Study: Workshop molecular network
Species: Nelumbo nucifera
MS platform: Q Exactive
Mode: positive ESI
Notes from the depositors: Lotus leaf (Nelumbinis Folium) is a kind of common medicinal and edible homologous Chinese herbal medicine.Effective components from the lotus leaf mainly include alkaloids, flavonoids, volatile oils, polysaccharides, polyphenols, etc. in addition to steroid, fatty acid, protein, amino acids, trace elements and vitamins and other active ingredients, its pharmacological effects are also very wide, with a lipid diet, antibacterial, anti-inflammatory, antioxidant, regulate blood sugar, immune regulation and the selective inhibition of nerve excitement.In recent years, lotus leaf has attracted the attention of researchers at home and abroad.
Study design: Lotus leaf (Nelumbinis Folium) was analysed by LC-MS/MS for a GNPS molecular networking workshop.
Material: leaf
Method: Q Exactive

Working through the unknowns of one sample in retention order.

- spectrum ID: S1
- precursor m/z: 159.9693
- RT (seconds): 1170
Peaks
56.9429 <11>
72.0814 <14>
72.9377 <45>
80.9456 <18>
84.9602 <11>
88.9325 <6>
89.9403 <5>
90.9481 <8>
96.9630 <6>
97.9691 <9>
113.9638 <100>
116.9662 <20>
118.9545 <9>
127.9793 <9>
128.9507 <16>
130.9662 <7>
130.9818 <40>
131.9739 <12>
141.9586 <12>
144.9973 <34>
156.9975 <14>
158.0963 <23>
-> Likely inorganic or metal-containing ion. Estimated probability 0.80.

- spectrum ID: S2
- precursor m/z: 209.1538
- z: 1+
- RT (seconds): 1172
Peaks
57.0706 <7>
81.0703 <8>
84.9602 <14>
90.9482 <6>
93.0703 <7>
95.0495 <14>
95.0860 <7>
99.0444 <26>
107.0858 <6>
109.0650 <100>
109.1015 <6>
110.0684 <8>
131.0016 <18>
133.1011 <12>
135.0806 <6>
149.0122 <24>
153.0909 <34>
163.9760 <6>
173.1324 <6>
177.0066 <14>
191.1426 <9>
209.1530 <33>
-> Ion C13H21O2+, likely [M+H]+ of C13H20O2; structure open. Estimated probability 0.83.
Peaks:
209.1530 = C13H21O2+ precursor
191.1426 = C13H19O+
173.1324 = C13H17+
153.0909 = C9H13O2+
135.0806 = C9H11O+
133.1011 = C10H13+
109.1015 = C8H13+
109.0650 = C7H9O+
107.0858 = C8H11+
99.0444 = C5H7O2+
95.0860 = C7H11+
95.0495 = C6H7O+
93.0703 = C7H9+
81.0703 = C6H9+
57.0706 = C4H9+

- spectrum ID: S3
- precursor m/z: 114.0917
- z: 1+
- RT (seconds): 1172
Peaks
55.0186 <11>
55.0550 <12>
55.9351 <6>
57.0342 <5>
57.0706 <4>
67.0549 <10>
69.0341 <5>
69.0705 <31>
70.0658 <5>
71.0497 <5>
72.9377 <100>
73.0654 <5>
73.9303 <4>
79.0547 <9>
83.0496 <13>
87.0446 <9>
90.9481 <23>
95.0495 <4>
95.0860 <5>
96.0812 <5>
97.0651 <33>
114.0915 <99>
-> Composition C6H12NO+; not identified further.

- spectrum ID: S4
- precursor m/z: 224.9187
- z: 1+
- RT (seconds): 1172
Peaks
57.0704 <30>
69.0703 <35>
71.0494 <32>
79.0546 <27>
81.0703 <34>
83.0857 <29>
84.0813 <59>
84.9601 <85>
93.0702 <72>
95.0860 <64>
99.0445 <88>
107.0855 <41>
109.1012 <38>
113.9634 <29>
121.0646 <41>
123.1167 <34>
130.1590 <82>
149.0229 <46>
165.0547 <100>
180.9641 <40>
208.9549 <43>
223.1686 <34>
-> Unassigned.

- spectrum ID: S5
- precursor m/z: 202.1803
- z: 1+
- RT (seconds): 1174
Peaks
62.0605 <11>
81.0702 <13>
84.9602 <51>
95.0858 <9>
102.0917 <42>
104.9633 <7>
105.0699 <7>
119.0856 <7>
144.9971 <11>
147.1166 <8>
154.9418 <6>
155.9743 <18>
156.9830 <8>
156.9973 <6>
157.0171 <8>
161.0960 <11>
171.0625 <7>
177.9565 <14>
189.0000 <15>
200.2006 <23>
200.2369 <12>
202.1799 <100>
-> Composition C11H24NO2+; not identified further.

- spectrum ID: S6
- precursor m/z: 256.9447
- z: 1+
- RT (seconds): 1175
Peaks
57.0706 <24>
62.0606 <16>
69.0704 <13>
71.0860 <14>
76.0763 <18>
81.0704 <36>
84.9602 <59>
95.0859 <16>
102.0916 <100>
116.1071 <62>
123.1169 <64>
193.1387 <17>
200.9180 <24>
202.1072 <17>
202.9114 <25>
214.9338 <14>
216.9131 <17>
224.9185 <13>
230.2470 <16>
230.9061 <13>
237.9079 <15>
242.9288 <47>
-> Precursor loses CH4O to 224.9185, C2H2O to 214.9338.

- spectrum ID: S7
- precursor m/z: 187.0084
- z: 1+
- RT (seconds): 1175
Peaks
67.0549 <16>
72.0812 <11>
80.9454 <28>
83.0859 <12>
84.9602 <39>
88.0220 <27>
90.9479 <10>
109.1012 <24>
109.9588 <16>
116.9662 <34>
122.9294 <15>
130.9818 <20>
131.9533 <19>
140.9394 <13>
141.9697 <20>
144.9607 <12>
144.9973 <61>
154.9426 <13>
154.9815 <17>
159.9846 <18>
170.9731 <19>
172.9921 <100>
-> Likely inorganic or metal-containing ion. Estimated probability 0.80.

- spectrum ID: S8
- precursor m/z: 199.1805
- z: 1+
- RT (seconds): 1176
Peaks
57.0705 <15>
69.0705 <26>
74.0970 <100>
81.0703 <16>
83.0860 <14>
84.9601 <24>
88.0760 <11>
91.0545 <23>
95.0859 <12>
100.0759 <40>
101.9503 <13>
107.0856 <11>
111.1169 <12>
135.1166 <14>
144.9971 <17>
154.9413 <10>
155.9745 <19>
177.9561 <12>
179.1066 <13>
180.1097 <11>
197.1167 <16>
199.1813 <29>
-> Best ion formula, uncertain: C11H23N2O+. The call may need more than this one scan. Estimated probability 0.81.
Ranked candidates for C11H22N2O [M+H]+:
3-cyclohexyl-1,1-diethylurea, CCN(CC)C(=O)NC1CCCCC1: 23%
not listed: 77%
Peaks:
199.1813 = C11H23N2O+ precursor
135.1166 = C10H15+
111.1169 = C8H15+
107.0856 = C8H11+
100.0759 = C5H10NO+
95.0859 = C7H11+
91.0545 = C7H7+
88.0760 = C4H10NO+
83.0860 = C6H11+
81.0703 = C6H9+
74.0970 = C4H12N+
69.0705 = C5H9+
57.0705 = C4H9+
